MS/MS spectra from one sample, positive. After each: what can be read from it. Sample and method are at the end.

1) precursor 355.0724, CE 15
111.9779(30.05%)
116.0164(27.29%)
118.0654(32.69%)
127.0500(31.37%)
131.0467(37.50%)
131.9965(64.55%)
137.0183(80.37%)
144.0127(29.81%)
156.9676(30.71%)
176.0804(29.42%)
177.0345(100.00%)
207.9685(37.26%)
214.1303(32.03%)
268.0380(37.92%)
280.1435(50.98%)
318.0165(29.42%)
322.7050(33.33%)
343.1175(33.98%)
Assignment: By mass alone: 127.0500 C5H7N2O2+, 118.0654 C8H8N+. No confident formula. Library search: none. Eluted at 2.2 min.

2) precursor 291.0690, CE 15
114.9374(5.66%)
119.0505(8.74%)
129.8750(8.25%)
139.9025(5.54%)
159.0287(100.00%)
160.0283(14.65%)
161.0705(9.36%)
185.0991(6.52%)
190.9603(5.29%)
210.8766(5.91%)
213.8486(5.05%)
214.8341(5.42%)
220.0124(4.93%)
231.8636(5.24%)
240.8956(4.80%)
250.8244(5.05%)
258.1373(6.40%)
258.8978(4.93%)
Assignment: [M+Na]+ of C10H12N4O5, probably Inosine, O=c1nc[nH]c2c1ncn2C1OC(CO)C(O)C1O. This scan alone may not settle the call. Confidence 0.71. Eluted at 2.2 min.
Peaks:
- 161.0705 = C9H9N2O+
Structure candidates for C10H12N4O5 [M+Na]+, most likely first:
- Inosine, O=c1nc[nH]c2c1ncn2C1OC(CO)C(O)C1O 0.71
- other 0.29

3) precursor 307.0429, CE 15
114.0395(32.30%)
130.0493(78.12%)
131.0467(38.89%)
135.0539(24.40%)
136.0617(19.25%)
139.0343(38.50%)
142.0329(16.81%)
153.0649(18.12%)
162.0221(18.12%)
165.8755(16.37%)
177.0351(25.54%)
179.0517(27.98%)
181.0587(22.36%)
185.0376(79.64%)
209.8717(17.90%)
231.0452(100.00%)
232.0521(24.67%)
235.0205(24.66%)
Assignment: By mass alone: 130.0493 C5H8NO3+. No confident formula. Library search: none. Eluted at 2.4 min.

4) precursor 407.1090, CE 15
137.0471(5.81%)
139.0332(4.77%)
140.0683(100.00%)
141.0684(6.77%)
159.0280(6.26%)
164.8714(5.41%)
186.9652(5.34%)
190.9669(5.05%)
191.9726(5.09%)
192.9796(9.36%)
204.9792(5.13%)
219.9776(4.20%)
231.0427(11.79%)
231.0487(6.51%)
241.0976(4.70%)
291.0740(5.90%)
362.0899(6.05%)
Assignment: Tentatively S-adenosylhomocysteine, Nc1ncnc2c1ncn2C1OC(CSCCC(N)C(=O)O)C(O)C1O (C14H20N6O5S, [M+Na]+). This scan alone may not settle the call. Confidence 0.54. Eluted at 2.6 min.
Peaks:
- 140.0683 = C5H11NNaO2+
- 192.9796 = C4H2N4NaO2S+
- 362.0899 = C13H17N5NaO4S+ (loss of CH3NO)
Structure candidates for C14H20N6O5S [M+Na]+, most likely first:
- S-adenosylhomocysteine, Nc1ncnc2c1ncn2C1OC(CSCCC(N)C(=O)O)C(O)C1O 0.54
- Nc1ncnc2c1ncn2C1OC(CCSCC(N)C(=O)O)C(O)C1O 0.03
- other 0.43

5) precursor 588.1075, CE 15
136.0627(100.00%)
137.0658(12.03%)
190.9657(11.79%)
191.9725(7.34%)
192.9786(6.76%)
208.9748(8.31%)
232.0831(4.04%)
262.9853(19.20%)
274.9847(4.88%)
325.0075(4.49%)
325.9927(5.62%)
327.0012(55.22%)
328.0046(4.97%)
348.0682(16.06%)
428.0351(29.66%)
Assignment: [M+H]+ of C17H27N5O14P2; a weak lead is CCOC1OC(COP(=O)(O)OP(=O)(O)OCC2OC(n3cnc4c(N)ncnc43)C(O)C2O)C(O)C1O or something close to it. Confidence 0.65. Eluted at 2.9 min.
Peaks:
- 190.9657 = C5H5O4P2+
- 191.9725 = C3H4N3O3P2+
- 232.0831 = C10H10N5O2+
- 327.0012 = C11H8N2O8P+
Structure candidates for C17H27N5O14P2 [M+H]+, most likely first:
- CCOC1OC(COP(=O)(O)OP(=O)(O)OCC2OC(n3cnc4c(N)ncnc43)C(O)C2O)C(O)C1O 0.65
- Nc1ncnc2c1ncn2C1OC(COP(=O)(O)OP(=O)(O)OC2CC(CO)C(O)C(O)C2O)C(O)C1O 0.03
- other 0.32

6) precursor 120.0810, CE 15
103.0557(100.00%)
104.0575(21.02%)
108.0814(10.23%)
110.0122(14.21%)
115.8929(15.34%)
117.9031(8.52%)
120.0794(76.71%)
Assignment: Precursor loses NH3 to 103.0557. No confident formula. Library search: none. Eluted at 2.9 min.

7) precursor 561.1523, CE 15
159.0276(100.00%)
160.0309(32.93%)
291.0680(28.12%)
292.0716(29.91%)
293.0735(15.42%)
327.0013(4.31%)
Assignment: No confident formula. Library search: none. Eluted at 2.9 min.

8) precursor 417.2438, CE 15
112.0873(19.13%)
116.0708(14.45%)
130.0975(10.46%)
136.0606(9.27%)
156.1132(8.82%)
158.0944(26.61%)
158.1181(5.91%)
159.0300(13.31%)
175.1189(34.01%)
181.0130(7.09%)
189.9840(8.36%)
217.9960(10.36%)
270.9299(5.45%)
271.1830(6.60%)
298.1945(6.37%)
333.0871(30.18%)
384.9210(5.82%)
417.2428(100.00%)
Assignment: By mass alone: 158.1181 C8H16NO2+, 156.1132 C7H14N3O+, 130.0975 C5H12N3O+, 116.0708 C5H10NO2+. No confident formula. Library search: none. Eluted at 2.9 min.

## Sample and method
Instrument: Waters SYNAPT G2-S
